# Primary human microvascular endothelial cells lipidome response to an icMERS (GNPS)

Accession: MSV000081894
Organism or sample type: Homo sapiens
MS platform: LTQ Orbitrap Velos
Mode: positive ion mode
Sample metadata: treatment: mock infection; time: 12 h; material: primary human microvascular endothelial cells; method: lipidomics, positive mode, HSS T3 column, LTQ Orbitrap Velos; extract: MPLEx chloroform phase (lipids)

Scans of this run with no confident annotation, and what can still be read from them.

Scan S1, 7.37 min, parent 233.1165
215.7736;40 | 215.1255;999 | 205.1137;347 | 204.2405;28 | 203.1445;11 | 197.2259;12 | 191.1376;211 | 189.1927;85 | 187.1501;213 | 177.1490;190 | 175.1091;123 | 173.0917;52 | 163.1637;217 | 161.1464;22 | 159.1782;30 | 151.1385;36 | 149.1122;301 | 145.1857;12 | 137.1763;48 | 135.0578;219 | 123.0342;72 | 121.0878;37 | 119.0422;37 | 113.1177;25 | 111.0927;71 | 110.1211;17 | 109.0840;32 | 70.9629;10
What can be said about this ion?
Composition C14H17O3+; not identified further. A better scan would help confirm this. Some main peaks are unassigned, so the spectrum may be mixed.

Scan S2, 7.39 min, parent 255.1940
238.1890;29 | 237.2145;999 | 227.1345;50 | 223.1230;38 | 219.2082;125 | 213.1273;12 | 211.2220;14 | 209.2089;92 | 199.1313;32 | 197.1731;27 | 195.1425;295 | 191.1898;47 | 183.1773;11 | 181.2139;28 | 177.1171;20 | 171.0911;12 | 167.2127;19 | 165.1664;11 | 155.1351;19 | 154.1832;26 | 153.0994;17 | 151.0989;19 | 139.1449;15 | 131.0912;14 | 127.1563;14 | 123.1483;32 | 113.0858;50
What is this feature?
Composition C15H27O3+; not identified further. A better scan would help confirm this. Some main peaks are unassigned, so the spectrum may be mixed.

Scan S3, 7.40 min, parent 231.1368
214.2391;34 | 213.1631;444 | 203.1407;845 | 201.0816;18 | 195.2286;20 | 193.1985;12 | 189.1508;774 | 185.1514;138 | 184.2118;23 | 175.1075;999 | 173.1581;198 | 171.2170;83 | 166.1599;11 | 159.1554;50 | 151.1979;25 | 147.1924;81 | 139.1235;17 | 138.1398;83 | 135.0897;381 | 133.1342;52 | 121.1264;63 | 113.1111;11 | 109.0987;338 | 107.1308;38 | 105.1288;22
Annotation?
Composition C15H19O2+; not identified further. A better scan would help confirm this. Some main peaks are unassigned, so the spectrum may be mixed.

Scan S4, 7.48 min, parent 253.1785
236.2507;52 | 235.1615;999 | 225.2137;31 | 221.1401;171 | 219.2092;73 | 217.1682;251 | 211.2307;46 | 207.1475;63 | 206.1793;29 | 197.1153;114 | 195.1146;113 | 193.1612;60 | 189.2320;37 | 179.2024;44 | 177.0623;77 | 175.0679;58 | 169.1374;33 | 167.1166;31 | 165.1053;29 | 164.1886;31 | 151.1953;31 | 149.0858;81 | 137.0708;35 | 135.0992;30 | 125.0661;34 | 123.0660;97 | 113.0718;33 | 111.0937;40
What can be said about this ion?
Composition C15H25O3+; not identified further. A better scan would help confirm this. Some main peaks are unassigned, so the spectrum may be mixed.

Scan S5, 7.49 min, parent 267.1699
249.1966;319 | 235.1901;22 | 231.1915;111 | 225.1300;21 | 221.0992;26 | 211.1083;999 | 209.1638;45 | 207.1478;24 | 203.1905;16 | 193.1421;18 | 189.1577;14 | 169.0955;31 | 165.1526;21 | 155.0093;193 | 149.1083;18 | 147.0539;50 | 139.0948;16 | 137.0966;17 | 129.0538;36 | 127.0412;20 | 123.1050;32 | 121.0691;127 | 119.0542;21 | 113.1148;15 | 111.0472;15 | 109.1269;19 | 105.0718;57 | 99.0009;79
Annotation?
Tentatively Tributyl phosphate, CCCCOP(=O)(OCCCC)OCCCC (C12H27O4P, [M+H]+). Class: Organic phosphoric acids and derivatives. Estimated probability 0.58.
Assigned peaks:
  m/z 211.1083 C8H20O4P+ loss of C4H8
Ranked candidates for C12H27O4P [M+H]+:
  Tributyl phosphate, CCCCOP(=O)(OCCCC)OCCCC, p=0.58
  Triisobutyl phosphate, CC(C)COP(=O)(OCC(C)C)OCC(C)C, p=0.06
  something else, p=0.36

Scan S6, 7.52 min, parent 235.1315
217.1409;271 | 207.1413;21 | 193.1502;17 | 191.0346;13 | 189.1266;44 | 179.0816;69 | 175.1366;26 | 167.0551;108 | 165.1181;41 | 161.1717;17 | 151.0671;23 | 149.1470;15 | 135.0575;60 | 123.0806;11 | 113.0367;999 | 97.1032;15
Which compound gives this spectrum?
Composition C14H19O3+; not identified further. A better scan would help confirm this. Some main peaks are unassigned, so the spectrum may be mixed.

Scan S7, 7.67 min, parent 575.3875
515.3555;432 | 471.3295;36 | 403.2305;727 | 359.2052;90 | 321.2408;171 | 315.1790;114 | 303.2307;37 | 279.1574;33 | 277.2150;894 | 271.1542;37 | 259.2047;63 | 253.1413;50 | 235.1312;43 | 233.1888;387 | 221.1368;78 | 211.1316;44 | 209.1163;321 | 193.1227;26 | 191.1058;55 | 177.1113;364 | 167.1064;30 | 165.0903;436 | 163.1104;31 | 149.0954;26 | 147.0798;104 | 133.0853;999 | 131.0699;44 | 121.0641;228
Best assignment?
Small ions: 133.0853 C6H13O3+, 121.0641 C8H9O+. Candidate ion formulas, none certain: C29H55N2O9+ (100% of fragment height).

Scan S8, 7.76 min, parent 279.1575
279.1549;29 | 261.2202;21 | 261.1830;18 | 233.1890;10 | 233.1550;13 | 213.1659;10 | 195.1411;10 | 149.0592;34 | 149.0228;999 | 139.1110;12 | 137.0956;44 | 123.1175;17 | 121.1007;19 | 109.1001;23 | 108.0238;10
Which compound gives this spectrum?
Ion C16H23O4+, likely [M+H]+ of C16H22O4; structure open. Class: Benzene and substituted derivatives. Estimated probability 0.98.
Assigned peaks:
  m/z 137.0956 C9H13O+ loss of C7H10O3
  m/z 149.0228 C8H5O3+ loss of C8H18O
  m/z 279.1549 C16H23O4+ precursor
Ranked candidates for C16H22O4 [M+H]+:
  Dibutyl phthalate, CCCCOC(=O)c1ccccc1C(=O)OCCCC, p=0.30
  Diisobutyl phthalate, CC(C)COC(=O)c1ccccc1C(=O)OCC(C)C, p=0.07
  MEHP, CCCCC(CC)COC(=O)c1ccccc1C(=O)O, p=0.05
  something else, p=0.58

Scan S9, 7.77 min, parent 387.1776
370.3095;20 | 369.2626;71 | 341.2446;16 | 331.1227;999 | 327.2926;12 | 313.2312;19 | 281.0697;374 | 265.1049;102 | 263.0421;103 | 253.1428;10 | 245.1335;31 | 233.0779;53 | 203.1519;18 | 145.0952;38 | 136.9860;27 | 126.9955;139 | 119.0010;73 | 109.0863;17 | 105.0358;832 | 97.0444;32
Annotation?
Best ion formula, uncertain: C22H27O6+. A better scan would help confirm this. Some main peaks are unassigned, so the spectrum may be mixed.

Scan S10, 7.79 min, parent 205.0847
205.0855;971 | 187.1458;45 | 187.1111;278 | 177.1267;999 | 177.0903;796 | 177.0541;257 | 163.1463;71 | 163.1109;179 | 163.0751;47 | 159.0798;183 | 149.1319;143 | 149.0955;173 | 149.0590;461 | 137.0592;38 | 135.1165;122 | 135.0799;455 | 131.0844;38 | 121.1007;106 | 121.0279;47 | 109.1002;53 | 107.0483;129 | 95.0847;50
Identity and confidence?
Best ion formula, uncertain: C12H13O3+. Estimated probability 0.71.
Assigned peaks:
  m/z 107.0483 C7H7O+ loss of C5H6O2
  m/z 121.0279 C7H5O2+ loss of C5H8O
  m/z 121.1007 C9H13+ loss of C3O3
  m/z 135.0799 C9H11O+ loss of C3H2O2
  m/z 149.0590 C9H9O2+ loss of C3H4O
  m/z 149.0955 C10H13O+ loss of C2O2
  m/z 159.0798 C11H11O+ loss of CH2O2
  m/z 163.0751 C10H11O2+ loss of C2H2O
  m/z 177.0541 C10H9O3+ loss of C2H4
  m/z 177.0903 C11H13O2+ loss of CO
  m/z 205.0855 C12H13O3+ precursor

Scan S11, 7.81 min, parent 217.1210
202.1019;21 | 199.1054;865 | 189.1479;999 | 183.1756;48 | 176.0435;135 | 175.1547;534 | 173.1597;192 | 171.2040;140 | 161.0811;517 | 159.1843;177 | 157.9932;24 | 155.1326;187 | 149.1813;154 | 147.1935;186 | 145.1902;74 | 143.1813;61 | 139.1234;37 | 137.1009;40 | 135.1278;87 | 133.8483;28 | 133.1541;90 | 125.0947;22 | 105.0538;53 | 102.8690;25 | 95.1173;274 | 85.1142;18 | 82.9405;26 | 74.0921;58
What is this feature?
Composition C14H17O2+; not identified further. A better scan would help confirm this. Some main peaks are unassigned, so the spectrum may be mixed.

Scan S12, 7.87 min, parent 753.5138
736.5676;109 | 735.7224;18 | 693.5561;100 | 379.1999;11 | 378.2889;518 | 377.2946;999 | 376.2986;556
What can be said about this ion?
Candidate ion formulas, none certain: C41H74N2O8P+ (77% of fragment height).

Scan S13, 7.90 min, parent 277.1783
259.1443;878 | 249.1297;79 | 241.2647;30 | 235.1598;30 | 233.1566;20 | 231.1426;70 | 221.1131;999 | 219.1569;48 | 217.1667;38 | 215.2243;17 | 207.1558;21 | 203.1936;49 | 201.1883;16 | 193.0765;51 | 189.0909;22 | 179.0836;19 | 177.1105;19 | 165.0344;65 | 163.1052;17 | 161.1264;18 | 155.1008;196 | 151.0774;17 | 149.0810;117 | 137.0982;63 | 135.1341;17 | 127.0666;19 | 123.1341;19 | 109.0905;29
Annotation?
Composition C17H25O3+; not identified further. A better scan would help confirm this. Some main peaks are unassigned, so the spectrum may be mixed.

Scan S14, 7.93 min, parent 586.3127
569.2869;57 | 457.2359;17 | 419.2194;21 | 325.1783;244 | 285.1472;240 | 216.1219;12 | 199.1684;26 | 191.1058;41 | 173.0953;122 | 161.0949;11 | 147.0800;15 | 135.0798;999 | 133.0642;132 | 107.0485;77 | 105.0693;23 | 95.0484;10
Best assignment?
Tentatively CC(C)(c1ccc(O)cc1)c1ccc(OCC(O)COc2ccc(C(C)(C)c3ccc(OCC4CO4)cc3)cc2)cc1 or a related isomer (C36H40O6, [M+NH4]+). Class: Benzene and substituted derivatives. Estimated probability 0.50.
Assigned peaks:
  m/z 107.0485 C7H7O+
  m/z 133.0642 C9H9O+
  m/z 135.0798 C9H11O+
  m/z 173.0953 C12H13O+
  m/z 191.1058 C12H15O2+
  m/z 285.1472 C18H21O3+
  m/z 325.1783 C21H25O3+
  m/z 569.2869 C36H41O6+ loss of NH3
Ranked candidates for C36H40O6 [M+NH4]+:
  CC(C)(c1ccc(O)cc1)c1ccc(OCC(O)COc2ccc(C(C)(C)c3ccc(OCC4CO4)cc3)cc2)cc1, p=0.39
  CC1(C)c2ccc(cc2)OCC(O)COc2ccc(cc2)C(C)(C)c2ccc(cc2)OCC(O)COc2ccc1cc2, p=0.32
  something else, p=0.29

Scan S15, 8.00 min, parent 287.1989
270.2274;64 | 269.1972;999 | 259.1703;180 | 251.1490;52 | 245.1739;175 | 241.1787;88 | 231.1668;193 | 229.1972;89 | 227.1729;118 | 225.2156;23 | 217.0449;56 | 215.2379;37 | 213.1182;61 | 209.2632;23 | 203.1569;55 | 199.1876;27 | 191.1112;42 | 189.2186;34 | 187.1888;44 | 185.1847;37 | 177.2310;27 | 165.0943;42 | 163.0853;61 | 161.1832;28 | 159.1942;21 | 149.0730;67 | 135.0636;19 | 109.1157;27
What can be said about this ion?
Composition C19H27O2+; not identified further. A better scan would help confirm this. Some main peaks are unassigned, so the spectrum may be mixed.

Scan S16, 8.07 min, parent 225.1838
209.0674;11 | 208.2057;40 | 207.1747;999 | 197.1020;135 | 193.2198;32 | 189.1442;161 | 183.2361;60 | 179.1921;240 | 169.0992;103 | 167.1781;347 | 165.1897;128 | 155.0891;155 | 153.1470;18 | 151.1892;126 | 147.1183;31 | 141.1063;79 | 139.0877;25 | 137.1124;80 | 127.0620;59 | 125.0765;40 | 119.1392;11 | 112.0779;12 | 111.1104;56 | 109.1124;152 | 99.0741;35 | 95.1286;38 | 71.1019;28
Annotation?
Composition C14H25O2+; not identified further. A better scan would help confirm this.

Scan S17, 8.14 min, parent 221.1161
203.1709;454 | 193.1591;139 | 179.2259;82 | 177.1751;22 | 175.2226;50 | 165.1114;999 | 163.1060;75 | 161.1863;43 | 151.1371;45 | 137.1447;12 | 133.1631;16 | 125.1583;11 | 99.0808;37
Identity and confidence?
Best ion formula, uncertain: C13H17O3+. A better scan would help confirm this. Some main peaks are unassigned, so the spectrum may be mixed.

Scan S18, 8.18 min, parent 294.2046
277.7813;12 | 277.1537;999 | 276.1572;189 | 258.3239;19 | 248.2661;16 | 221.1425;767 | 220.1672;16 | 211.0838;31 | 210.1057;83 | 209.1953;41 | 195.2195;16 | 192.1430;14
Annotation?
Best ion formula, uncertain: C17H28NO3+.

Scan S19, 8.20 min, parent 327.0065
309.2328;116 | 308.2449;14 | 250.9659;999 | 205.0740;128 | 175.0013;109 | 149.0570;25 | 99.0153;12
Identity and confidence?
Best ion formula, uncertain: C9H19Cl3O4P+. A better scan would help confirm this.
